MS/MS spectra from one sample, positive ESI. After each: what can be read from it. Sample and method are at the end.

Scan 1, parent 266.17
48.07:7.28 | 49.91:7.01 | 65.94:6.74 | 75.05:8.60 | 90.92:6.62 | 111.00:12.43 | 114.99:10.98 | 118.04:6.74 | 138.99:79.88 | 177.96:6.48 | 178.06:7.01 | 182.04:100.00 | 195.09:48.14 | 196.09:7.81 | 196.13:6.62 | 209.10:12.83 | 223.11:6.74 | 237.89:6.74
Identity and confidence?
Best ion formula, uncertain: C17H20N3+. A better scan would help confirm this. Observed at 180 s.

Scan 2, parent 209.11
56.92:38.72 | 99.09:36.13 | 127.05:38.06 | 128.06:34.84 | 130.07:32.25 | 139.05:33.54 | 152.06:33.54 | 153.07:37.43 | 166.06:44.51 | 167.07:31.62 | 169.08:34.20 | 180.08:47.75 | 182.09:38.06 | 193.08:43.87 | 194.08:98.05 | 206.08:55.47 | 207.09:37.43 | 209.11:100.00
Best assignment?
Tentatively Neocuproine, Cc1ccc2ccc3ccc(C)nc3c2n1 (C14H12N2, [M+H]+). Observed at 188 s.

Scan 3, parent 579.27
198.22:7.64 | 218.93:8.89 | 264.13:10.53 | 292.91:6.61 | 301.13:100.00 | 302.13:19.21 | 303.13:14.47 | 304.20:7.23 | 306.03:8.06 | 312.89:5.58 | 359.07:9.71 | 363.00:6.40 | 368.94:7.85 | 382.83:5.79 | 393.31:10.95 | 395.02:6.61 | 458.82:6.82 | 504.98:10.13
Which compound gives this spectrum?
Tentatively Pentoxifylline, CC(=O)CCCCn1c(=O)c2c(ncn2C)n(C)c1=O (C13H18N4O3, [2M+Na]+). Class: Imidazopyrimidines. This ion alone may not settle the call. Observed at 192 s.

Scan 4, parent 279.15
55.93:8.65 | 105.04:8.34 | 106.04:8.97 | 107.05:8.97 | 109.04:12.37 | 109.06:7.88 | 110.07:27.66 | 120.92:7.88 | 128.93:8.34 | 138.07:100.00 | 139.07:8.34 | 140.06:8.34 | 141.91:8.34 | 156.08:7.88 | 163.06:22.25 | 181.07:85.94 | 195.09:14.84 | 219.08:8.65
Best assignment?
Tentatively Pentoxifylline, CC(=O)CCCCn1c(=O)c2c(ncn2C)n(C)c1=O (C13H18N4O3, [M+H]+). Class: Imidazopyrimidines. Observed at 194 s.
Chance of each structure for C13H18N4O3 [M+H]+: Pentoxifylline, CC(=O)CCCCn1c(=O)c2c(ncn2C)n(C)c1=O 0.58 | other 0.42

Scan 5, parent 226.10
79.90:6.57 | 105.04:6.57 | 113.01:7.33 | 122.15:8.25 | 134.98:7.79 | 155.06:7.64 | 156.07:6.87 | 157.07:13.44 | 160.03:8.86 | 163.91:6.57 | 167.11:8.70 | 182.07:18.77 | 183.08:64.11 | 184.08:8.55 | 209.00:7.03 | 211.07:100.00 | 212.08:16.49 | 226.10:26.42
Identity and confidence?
C13H12N3O+; most likely C13H11N3O as [M+H]+. No structure assigned. Observed at 196 s.

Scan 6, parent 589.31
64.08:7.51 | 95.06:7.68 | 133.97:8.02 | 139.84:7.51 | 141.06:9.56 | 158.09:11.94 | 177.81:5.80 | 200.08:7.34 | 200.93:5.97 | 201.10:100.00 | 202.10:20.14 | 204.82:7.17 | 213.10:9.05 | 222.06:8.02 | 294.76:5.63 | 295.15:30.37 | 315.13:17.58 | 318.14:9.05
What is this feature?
[2M+H]+ of C17H18N4O; a weak lead is alosetron, Cc1[nH]cnc1CN1CCc2c(c3ccccc3n2C)C1=O or something close to it. This ion alone may not settle the call. Observed at 202 s.

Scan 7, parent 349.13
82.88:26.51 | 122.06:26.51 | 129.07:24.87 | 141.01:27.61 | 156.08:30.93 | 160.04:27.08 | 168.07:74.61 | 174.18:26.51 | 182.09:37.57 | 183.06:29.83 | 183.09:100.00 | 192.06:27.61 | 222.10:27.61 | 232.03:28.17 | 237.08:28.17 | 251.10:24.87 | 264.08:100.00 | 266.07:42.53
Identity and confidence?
Likely Torasemide, Cc1cccc(Nc2ccncc2S(=O)(=O)NC(=O)NC(C)C)c1 (C16H20N4O3S, [M+H]+). Observed at 214 s.
Chance of each structure for C16H20N4O3S [M+H]+: Torasemide, Cc1cccc(Nc2ccncc2S(=O)(=O)NC(=O)NC(C)C)c1 0.78 | 1-[[4-(3-methylanilino)-3-pyridinyl]sulfonyl]-3-propylurea, CCCNC(=O)NS(=O)(=O)c1cnccc1Nc1cccc(C)c1 0.08 | Cc1ccc(Nc2ccncc2S(=O)(=O)NC(=O)NC(C)C)cc1 0.05 | Cc1ccccc1Nc1ccncc1S(=O)(=O)NC(=O)NC(C)C 0.04 | other 0.05

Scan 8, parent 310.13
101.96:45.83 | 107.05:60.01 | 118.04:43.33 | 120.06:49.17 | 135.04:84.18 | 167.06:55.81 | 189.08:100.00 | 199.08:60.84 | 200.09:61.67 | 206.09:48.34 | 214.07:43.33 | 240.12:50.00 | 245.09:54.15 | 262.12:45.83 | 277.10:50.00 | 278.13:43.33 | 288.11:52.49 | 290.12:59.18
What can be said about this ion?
Best ion formula, uncertain: C19H20NOS+. A better scan would help confirm this. Observed at 222 s.

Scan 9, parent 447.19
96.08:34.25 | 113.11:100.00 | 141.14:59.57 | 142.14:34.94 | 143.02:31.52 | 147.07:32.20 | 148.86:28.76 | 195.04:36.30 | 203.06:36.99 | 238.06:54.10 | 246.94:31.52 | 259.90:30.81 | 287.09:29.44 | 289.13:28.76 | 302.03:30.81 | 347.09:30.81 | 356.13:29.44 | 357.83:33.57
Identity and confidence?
Tentatively Thioproperazine, CN1CCN(CCCN2c3ccccc3Sc3ccc(S(=O)(=O)N(C)C)cc32)CC1 (C22H30N4O2S2, [M+H]+). Observed at 239 s.
Chance of each structure for C22H30N4O2S2 [M+H]+: Thioproperazine, CN1CCN(CCCN2c3ccccc3Sc3ccc(S(=O)(=O)N(C)C)cc32)CC1 0.58 | other 0.42

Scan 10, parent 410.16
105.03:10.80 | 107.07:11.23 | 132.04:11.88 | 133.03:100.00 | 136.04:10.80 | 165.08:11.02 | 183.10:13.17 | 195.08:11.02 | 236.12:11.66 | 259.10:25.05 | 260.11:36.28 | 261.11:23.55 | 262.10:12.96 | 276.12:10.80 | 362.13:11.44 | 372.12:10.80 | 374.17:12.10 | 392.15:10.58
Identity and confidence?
Best ion formula, uncertain: C24H20N5O2+. Observed at 250 s.
Chance of each structure for C24H19N5O2 [M+H]+: Cc1ccc(NC(=O)c2ccc(C=O)cc2)cc1Nc1nccc(-c2cccnc2)n1 0.10 | Cc1ccc(NC(=O)c2cccc(C=O)c2)cc1Nc1nccc(-c2cccnc2)n1 0.04 | other 0.86

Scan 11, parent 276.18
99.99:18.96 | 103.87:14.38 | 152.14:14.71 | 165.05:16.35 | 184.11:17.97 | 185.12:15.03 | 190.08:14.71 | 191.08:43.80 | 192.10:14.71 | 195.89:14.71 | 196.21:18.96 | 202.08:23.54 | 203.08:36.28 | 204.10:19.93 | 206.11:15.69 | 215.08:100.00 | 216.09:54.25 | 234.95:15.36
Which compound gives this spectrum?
Ion formula C20H22N+; adduct and structure open. Observed at 251 s.

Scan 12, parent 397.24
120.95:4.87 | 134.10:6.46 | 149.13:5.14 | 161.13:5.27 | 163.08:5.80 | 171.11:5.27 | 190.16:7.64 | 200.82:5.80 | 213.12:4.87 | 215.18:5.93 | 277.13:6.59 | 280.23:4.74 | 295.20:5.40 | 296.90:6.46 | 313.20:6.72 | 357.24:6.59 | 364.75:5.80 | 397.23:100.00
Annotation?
Ion formula C23H34NaO4+; adduct and structure open. This ion alone may not settle the call. Observed at 269 s.

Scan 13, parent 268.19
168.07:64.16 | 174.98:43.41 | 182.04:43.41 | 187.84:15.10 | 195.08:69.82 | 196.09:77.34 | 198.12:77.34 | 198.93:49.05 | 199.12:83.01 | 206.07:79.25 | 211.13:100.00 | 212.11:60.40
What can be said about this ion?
Best ion formula, uncertain: C15H26NO3+. A better scan would help confirm this. Observed at 278 s.

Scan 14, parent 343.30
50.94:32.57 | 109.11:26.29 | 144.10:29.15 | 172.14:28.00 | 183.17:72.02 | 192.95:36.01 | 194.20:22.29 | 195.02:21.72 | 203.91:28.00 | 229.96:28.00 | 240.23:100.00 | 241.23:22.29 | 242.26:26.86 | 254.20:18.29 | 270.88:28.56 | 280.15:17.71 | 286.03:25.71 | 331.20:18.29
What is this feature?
Best ion formula, uncertain: C19H39N2O3+. A better scan would help confirm this. Observed at 280 s.

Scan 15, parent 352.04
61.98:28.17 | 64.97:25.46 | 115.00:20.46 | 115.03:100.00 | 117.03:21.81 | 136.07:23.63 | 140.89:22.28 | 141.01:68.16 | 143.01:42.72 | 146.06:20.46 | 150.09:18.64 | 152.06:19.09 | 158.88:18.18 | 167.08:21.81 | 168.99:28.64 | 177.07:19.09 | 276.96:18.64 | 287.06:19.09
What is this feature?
Tentatively Meloxicam, Cc1cnc(NC(=O)C2=C(O)c3ccccc3S(=O)(=O)N2C)s1 (C14H13N3O4S2, [M+H]+). Class: Benzothiazines. Observed at 283 s.
Chance of each structure for C14H13N3O4S2 [M+H]+: Meloxicam, Cc1cnc(NC(=O)C2=C(O)c3ccccc3S(=O)(=O)N2C)s1 0.82 | other 0.18

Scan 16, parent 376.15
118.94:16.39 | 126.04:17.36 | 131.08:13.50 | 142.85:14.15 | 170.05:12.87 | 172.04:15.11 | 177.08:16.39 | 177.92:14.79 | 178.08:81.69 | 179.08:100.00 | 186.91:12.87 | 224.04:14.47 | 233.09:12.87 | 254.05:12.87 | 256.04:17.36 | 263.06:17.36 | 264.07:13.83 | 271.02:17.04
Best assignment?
[M+Na]+ of C21H23NO4; a weak lead is Fmoc-L-leucine, CC(C)CC(NC(=O)OCC1c2ccccc2-c2ccccc21)C(=O)O or something close to it. This ion alone may not settle the call. Observed at 327 s.

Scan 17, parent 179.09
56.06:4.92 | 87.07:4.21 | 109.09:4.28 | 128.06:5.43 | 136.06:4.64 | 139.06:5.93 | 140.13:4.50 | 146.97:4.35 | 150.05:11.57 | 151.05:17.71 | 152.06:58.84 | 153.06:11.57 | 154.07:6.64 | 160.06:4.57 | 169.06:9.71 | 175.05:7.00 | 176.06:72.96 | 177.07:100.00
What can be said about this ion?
Ion formula C14H11+; adduct and structure open. Observed at 328 s.

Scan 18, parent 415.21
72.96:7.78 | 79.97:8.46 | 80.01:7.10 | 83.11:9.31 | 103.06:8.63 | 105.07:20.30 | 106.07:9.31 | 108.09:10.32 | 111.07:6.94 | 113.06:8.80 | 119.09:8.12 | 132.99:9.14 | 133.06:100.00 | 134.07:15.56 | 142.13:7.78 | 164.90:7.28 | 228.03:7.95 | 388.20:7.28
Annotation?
Best ion formula, uncertain: C24H31O6+. A better scan would help confirm this. Observed at 338 s.

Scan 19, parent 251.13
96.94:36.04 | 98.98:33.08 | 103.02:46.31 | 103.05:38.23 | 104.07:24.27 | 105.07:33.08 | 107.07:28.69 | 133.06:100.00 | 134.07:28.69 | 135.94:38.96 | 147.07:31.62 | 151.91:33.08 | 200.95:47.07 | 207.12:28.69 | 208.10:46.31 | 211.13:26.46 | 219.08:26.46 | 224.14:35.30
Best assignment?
Best ion formula, uncertain: C14H19O4+. A better scan would help confirm this. Observed at 348 s.

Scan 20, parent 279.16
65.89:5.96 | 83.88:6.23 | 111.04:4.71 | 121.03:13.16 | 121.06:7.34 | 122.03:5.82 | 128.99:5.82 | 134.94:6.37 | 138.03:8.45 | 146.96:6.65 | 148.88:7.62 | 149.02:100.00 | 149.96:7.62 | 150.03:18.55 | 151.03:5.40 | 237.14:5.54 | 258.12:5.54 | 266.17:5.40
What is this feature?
C16H23O4+; most likely C16H22O4 as [M+H]+. No structure assigned. Class: Benzene and substituted derivatives. Observed at 369 s.
Chance of each structure for C16H22O4 [M+H]+: Dibutyl phthalate, CCCCOC(=O)c1ccccc1C(=O)OCCCC 0.22 | Diisobutyl phthalate, CC(C)COC(=O)c1ccccc1C(=O)OCC(C)C 0.03 | other 0.75

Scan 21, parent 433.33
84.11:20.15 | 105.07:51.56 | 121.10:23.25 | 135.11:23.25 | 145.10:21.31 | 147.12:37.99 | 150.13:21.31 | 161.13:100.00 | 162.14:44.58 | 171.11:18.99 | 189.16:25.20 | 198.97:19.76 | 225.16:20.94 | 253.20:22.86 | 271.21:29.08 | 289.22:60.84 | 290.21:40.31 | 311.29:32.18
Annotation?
Ion formula C27H45O4+; adduct and structure open. Observed at 383 s.

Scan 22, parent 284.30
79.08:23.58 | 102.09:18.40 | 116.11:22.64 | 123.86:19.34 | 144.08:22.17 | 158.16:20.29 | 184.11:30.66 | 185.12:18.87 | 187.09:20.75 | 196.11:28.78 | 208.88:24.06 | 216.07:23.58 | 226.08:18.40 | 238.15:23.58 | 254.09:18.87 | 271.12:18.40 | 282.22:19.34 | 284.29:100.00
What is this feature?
Best ion formula, uncertain: C18H38NO+. A better scan would help confirm this. Observed at 452 s.

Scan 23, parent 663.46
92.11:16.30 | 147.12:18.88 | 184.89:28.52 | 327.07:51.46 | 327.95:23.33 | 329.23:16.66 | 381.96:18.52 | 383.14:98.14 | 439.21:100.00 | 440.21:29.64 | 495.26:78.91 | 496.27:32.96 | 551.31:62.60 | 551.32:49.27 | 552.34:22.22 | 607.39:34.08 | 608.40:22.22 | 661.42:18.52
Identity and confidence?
Ion formula C42H64O4P+; adduct and structure open. Observed at 465 s.

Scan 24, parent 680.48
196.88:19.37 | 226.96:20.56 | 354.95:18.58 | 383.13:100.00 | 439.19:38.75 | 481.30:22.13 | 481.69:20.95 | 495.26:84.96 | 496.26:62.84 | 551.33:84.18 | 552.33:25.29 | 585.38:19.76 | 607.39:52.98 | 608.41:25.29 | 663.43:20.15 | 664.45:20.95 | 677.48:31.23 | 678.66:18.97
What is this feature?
Best ion formula, uncertain: C42H67NO4P+. A better scan would help confirm this. Observed at 465 s.

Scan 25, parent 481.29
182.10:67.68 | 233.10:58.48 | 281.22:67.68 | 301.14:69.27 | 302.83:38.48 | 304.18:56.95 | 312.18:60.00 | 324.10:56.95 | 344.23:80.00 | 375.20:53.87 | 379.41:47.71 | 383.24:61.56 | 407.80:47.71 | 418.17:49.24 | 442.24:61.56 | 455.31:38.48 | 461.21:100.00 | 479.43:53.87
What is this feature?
Best ion formula, uncertain: C28H43NaO3P+. This ion alone may not settle the call. Observed at 476 s.

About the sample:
Acquired on: maXis
Dose: 10 µM
Extract: methanol
Run type: standard
Dataset: NIH Pharmacologically Active Library
